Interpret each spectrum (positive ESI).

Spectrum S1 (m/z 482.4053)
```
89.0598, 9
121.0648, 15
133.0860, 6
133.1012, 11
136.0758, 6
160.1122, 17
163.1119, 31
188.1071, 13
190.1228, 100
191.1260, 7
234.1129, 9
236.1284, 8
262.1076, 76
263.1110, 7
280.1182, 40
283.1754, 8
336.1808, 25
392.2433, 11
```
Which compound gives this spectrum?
The ion is C25H56NO7+. Likely class: Organooxygen compounds. A better scan would help confirm this. RT 381 s.

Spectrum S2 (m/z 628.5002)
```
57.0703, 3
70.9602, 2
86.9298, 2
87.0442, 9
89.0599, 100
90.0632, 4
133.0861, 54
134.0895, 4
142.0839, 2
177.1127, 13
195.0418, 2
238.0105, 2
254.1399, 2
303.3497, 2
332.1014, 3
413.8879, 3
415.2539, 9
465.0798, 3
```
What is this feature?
[M+NH4]+ of C32H66O10; a weak lead is CCCCCCCCCCCCCCOCCOCCOCCOCCOCCOCCOCCOCCOCCO or something close to it. Likely class: Organooxygen compounds. RT 377 s.
Ranked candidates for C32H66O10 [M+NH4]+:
- CCCCCCCCCCCCCCOCCOCCOCCOCCOCCOCCOCCOCCOCCO (0.65)
- none of these (0.35)

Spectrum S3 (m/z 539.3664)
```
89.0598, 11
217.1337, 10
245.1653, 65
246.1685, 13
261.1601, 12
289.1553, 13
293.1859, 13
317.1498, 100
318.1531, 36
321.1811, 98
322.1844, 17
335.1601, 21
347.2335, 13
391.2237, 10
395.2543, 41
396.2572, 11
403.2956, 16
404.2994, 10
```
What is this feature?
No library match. No confident formula. Fragments with one fitting formula: 89.0598 C4H9O2+. RT 376 s.

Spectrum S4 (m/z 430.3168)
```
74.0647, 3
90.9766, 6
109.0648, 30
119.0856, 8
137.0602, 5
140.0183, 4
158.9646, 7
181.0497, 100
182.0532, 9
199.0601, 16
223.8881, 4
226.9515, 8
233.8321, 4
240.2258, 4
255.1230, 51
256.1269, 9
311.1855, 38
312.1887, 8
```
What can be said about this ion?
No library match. No confident formula. Fragments with one fitting formula: 137.0602 C8H9O2+, 119.0856 C9H11+, 109.0648 C7H9O+. RT 381 s.

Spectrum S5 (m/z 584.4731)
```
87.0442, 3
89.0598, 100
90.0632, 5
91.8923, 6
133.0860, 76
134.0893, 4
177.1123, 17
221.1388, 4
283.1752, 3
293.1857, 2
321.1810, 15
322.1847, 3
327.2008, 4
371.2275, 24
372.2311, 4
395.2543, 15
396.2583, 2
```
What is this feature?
[M+NH4]+ of C30H62O9; a weak lead is CCCCCCCCCCCCCCOCCOCCOCCOCCOCCOCCOCCOCCO or something close to it. Likely class: Organooxygen compounds. RT 378 s.
Ranked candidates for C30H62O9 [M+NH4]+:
- CCCCCCCCCCCCCCOCCOCCOCCOCCOCCOCCOCCOCCO (0.58)
- none of these (0.42)

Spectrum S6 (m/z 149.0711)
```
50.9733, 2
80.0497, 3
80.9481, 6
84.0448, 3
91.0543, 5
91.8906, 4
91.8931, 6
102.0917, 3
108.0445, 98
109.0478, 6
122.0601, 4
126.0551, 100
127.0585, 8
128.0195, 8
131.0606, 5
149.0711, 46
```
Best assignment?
The ion is C8H9N2O+. RT 379 s.

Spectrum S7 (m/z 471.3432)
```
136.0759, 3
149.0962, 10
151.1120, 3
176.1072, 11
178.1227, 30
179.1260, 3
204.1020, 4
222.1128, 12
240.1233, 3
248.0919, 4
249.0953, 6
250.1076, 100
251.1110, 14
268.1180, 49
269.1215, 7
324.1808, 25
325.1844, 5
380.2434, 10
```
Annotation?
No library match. Candidate ion formulas, none certain: C25H47N2O6+ 0.09. Fragments with one fitting formula: 149.0962 C10H13O+. RT 376 s.

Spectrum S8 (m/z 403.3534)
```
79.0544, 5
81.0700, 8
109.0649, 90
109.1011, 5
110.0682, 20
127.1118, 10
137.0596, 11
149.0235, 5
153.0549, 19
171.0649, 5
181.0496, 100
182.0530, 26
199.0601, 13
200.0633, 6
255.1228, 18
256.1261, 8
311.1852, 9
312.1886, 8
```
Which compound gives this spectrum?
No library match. No confident formula. Fragments with one fitting formula: 153.0549 C8H9O3+, 127.1118 C8H15O+, 109.0649 C7H9O+, 81.0700 C6H9+, 79.0544 C6H7+. RT 378 s.

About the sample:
Sample origin: Homo sapiens
Instrument: Q Exactive
Material: human milk
